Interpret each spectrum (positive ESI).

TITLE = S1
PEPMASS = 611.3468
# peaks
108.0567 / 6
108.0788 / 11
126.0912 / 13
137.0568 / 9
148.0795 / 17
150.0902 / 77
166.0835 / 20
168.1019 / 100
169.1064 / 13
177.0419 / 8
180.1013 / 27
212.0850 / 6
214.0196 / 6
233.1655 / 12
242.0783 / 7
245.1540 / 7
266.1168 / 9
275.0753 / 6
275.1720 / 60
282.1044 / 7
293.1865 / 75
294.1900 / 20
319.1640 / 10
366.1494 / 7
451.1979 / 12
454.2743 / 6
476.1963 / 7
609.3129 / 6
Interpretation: C33H47N4O7+; most likely C33H46N4O7 as [M+H]+. No structure assigned. tR 237 s.

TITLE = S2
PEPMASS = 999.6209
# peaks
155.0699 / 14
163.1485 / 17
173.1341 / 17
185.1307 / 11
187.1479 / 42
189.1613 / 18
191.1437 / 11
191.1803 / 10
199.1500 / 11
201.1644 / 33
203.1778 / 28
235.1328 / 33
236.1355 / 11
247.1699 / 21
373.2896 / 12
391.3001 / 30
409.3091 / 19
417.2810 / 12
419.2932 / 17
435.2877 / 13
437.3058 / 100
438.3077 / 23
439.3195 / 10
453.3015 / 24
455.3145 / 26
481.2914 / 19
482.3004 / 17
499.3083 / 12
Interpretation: Fragments with one fitting formula: 163.1485 C12H19+. tR 231 s.

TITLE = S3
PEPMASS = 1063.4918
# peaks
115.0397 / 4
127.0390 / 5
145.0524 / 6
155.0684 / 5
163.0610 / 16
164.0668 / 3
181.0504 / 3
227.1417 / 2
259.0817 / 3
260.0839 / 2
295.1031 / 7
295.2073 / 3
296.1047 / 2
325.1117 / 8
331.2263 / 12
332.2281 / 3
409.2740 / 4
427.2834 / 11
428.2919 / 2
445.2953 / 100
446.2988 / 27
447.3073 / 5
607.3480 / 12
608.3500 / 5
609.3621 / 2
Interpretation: C50H79O24+; most likely C50H78O24 as [M+H]+. No structure assigned. tR 248 s.
Candidates for C50H78O24 [M+H]+, with the chance of each: CC1CCC2(OC1)OC1CC3C4CCC5CC(OC6OC(CO)C(OC7OC(CO)C(O)C(OC8OCC(O)C(O)C8O)C7OC7OC(CO)C(O)C(O)C7O)C(O)C6O)C(O)CC5(C)C4=CC(=O)C3(C)C1C2C (0.30); other (0.70)

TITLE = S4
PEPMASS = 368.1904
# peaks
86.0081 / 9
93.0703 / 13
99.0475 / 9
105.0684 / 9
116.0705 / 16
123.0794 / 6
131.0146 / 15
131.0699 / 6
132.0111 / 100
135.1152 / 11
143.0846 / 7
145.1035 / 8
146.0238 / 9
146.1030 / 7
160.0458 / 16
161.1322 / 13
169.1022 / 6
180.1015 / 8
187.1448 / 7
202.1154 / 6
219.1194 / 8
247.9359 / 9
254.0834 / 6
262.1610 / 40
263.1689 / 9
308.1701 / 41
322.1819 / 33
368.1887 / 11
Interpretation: Precursor loses C2H4O2 to 308.1701. Ion formula probably C19H30NO4S+. tR 246 s.

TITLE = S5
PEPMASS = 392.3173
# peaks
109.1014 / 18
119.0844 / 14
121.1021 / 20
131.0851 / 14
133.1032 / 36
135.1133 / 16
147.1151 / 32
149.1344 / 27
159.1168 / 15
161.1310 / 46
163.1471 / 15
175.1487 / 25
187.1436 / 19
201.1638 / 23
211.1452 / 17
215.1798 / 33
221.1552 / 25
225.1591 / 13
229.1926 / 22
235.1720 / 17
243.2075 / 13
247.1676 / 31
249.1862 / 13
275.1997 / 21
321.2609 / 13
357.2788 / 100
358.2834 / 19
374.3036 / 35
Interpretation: Precursor loses H2O + NH3 to 357.2788. Ion formula C24H42NO3+; adduct and structure open. tR 246 s.

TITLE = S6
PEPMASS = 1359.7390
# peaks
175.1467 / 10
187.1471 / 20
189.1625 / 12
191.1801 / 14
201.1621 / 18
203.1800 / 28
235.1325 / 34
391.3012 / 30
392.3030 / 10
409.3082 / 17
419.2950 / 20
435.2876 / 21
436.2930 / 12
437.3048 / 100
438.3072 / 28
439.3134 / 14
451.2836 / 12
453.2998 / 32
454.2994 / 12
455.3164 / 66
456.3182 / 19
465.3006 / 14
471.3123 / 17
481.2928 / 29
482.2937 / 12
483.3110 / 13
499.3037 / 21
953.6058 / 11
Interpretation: [M+H]+ of C72H110O24; probably Coreanoside F1, CC1CCC2(C(=O)OC3OC(CO)C(O)C(O)C3O)CCC3(C)C(=CCC4C5(C)CC(O)C(O)C(C)(C(=O)OC6C(O)CC7(C)C(CCC8(C)C7CC=C7C9C(C(=O)OC%10OC(CO)C(O)C(O)C%10O)(CCC(C)C9(C)O)CCC78C)C6(CO)C(=O)O)C5CCC43C)C2C1(C)O or a near isomer. tR 231 s.
Candidates for C72H110O24 [M+H]+, with the chance of each: Coreanoside F1, CC1CCC2(C(=O)OC3OC(CO)C(O)C(O)C3O)CCC3(C)C(=CCC4C5(C)CC(O)C(O)C(C)(C(=O)OC6C(O)CC7(C)C(CCC8(C)C7CC=C7C9C(C(=O)OC%10OC(CO)C(O)C(O)C%10O)(CCC(C)C9(C)O)CCC78C)C6(CO)C(=O)O)C5CCC43C)C2C1(C)O (0.26); CC1(C)CCC2(C(=O)OC3OC(CO)C(O)C(O)C3O)CCC3(C)C(=CCC4C5(C)CC(O)C(O)C(C)(C(=O)OC6C(O)CC7(C)C(CCC8(C)C7CC=C7C9C(O)C(C)(C)CCC9(C(=O)OC9OC(CO)C(O)C(O)C9O)CCC78C)C6(CO)C(=O)O)C5CCC43C)C2C1O (0.07); other (0.67)

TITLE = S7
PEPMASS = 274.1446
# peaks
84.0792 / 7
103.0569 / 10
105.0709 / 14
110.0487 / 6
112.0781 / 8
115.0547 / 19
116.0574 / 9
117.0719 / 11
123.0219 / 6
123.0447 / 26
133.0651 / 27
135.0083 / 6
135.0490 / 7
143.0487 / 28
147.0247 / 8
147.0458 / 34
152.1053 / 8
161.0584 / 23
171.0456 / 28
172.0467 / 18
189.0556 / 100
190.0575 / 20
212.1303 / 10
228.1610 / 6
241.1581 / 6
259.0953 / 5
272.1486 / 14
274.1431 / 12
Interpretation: Ion formula probably C16H20NO3+. This scan alone may not settle the call. tR 225 s.

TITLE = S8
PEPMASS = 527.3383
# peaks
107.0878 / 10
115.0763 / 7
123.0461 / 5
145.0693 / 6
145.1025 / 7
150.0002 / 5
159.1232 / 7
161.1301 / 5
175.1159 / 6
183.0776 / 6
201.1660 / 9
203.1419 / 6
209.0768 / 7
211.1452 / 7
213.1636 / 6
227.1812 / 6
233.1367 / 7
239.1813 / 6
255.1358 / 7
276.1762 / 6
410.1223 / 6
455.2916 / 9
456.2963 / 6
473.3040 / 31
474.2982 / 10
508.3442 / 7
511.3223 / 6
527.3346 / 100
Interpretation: Precursor loses 3 H2O to 473.3040. Fragments with one fitting formula: 159.1232 C6H15N4O+, 115.0763 C6H11O2+. tR 249 s.

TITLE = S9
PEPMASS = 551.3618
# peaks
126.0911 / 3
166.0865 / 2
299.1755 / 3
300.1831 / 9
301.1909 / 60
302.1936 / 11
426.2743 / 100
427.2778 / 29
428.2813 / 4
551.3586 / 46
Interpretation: Ion formula probably C32H47N4O4+. tR 226 s.

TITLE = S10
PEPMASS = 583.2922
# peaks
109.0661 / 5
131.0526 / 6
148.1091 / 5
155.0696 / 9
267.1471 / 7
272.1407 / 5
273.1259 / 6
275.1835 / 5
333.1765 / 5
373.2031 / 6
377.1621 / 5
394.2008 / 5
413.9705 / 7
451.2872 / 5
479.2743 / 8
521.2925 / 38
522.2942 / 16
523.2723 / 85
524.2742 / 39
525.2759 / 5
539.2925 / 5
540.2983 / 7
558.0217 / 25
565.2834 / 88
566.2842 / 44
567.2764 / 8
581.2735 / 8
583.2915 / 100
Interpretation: Precursor loses C2H4O2 to 523.2723. Ion formula probably C34H39N4O5+. Likely class: Tetrapyrroles and derivatives. tR 261 s.

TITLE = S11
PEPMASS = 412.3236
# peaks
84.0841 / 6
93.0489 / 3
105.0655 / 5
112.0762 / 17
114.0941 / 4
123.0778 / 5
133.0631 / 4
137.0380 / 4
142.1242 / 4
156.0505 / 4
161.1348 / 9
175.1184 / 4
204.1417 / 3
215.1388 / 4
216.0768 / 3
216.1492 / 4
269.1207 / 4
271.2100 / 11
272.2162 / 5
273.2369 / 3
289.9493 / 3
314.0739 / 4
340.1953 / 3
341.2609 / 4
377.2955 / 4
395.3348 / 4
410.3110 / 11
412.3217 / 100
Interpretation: Ion formula probably C27H42NO2+. This scan alone may not settle the call. tR 236 s.

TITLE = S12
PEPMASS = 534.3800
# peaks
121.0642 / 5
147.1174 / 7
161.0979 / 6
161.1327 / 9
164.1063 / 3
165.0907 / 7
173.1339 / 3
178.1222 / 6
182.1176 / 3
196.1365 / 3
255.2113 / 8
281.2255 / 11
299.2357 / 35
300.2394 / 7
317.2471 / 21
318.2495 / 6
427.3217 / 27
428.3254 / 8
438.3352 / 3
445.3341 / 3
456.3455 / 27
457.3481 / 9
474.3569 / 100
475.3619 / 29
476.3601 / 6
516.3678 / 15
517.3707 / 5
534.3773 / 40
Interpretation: Precursor loses H2O to 516.3678, C2H4O2 to 474.3569. C31H52NO6+; most likely C31H51NO6 as [M+H]+. No structure assigned. tR 230 s.

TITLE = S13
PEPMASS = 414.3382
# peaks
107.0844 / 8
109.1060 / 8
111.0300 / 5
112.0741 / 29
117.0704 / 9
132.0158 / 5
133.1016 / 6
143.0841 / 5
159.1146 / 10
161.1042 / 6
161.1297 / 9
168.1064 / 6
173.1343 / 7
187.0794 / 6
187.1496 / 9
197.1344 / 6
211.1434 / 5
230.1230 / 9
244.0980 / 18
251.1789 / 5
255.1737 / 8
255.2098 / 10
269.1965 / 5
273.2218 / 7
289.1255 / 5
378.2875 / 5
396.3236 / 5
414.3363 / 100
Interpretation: Ion formula probably C27H44NO2+. This scan alone may not settle the call. tR 240 s.

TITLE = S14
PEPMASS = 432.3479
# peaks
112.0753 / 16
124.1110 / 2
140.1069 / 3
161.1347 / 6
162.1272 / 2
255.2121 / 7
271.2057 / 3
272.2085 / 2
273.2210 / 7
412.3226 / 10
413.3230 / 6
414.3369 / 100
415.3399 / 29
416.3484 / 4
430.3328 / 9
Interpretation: Precursor loses H2O to 414.3369. Tentatively CC1CNC2C(C)C3C(CC4C5CCC6CC(O)CCC6(C)C5CCC43C)OC2(O)C1 or a related isomer (C27H45NO3, [M+H]+). Likely class: Steroids and steroid derivatives. tR 240 s.
Candidates for C27H45NO3 [M+H]+, with the chance of each: CC1CNC2C(C)C3C(CC4C5CCC6CC(O)CCC6(C)C5CCC43C)OC2(O)C1 (0.24); CC1CNC2(CC1O)OC1CC3C4CCC5CC(O)CCC5(C)C4CCC3(C)C1C2C (0.06); Peimine, CC1CCC2N(C1)CC1C3CC4C(CC(O)C5CC(O)CCC54C)C3CCC1C2(C)O (0.03); other (0.67)

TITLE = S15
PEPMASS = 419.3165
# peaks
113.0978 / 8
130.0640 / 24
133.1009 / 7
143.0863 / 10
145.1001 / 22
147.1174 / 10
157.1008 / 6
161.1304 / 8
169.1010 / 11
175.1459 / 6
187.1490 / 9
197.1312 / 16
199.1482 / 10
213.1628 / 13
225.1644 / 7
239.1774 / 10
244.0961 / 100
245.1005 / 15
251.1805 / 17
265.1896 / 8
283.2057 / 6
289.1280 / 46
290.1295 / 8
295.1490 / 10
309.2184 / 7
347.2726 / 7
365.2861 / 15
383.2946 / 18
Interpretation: Precursor loses 2 H2O to 383.2946. Ion formula probably C26H43O4+. This scan alone may not settle the call. Some main peaks are unassigned, so the spectrum may be mixed. tR 241 s.

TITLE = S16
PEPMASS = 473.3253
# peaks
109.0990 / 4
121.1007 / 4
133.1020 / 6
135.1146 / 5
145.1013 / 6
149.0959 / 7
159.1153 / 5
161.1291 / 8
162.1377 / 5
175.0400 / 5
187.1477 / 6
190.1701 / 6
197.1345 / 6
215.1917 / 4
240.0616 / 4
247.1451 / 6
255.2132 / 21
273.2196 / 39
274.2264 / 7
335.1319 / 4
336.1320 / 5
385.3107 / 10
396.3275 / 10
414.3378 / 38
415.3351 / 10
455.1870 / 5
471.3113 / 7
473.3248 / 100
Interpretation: Fragments with one fitting formula: 145.1013 C11H13+, 133.1020 C10H13+, 121.1007 C9H13+. tR 263 s.

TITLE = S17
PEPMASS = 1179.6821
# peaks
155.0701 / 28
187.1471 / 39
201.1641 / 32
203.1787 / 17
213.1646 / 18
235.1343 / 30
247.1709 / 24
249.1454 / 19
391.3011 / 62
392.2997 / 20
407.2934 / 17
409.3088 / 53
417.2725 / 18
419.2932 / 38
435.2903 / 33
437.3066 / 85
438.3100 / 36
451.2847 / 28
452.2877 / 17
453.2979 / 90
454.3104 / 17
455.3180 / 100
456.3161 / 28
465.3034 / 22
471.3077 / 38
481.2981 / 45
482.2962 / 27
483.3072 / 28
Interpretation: No confident match or formula. tR 231 s.

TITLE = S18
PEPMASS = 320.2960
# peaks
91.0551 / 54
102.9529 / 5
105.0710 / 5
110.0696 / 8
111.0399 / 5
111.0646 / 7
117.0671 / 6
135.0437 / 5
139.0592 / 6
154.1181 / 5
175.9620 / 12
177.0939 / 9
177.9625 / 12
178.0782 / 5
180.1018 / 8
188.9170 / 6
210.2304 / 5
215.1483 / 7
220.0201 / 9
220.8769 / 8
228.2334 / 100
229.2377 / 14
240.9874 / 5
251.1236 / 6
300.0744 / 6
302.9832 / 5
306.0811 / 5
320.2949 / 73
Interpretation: Ion formula C21H38NO+; adduct and structure open. Likely class: Benzene and substituted derivatives. tR 235 s.
Candidates for C21H38NO [M]+, with the chance of each: benzyl-(2-hydroxydodecyl)-dimethylazanium, CCCCCCCCCCC(O)C[N+](C)(C)Cc1ccccc1 (0.30); other (0.70)

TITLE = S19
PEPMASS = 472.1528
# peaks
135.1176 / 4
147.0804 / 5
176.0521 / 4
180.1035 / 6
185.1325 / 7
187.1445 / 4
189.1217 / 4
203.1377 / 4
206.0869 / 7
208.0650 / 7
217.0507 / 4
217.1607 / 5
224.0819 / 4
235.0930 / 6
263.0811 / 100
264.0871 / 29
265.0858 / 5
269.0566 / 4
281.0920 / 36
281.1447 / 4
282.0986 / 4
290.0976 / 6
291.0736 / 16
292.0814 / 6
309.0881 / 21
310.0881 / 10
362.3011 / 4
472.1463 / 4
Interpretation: C26H22N3O6+; most likely C26H21N3O6 as [M+H]+. No structure assigned. tR 238 s.
Candidates for C26H21N3O6 [M+H]+, with the chance of each: O=C(NC(Cc1ccc(O)cc1)C(=O)O)c1cc2c([nH]c3ccccc32)c(-c2ccc(CO)o2)n1 (in silico) (0.21); other (0.79)

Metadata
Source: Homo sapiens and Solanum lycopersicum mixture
Mass spectrometer: maXis
Sample: serum percent: 0; extract: 70/30 methanol/water, SPE Oasis HLB; material: mixture of human serum (NIST SRM 1950), human fecal extracts and tomato seedling extract
Title: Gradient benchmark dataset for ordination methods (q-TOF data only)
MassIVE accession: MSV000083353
